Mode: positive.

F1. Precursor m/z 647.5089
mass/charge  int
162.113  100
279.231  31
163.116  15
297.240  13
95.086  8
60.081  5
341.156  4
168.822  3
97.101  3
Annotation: Tentative composition C36H71O9+. Another ion of the same compound would help confirm this. Some main peaks are unassigned, so the spectrum may be mixed. It comes off at 5.8 min.

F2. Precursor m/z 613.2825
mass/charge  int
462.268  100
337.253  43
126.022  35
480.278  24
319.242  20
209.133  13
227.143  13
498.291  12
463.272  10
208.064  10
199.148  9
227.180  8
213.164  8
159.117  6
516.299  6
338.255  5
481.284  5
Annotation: The ion is C26H49N2O10S2+. Likely class: Steroids and steroid derivatives. It comes off at 5.8 min.
Peak assignments: 126.022: C2H8NO3S+; 159.117: C12H15+; 199.148: C15H19+; 208.064: C7H14NO4S+; 209.133: C16H17+; 213.164: C16H21+; 227.143: C16H19O+; 227.180: C17H23+; 498.291: C23H48NO6S2+; 516.299: C26H46NO7S+ loss of H3NO3S

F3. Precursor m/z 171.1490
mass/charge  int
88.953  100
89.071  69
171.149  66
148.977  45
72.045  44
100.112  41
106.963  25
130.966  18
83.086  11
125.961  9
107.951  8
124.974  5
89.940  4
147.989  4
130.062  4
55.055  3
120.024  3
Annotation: C9H19N2O+; most likely C9H18N2O as [M+H]+. No structure assigned. It comes off at 5.8 min.
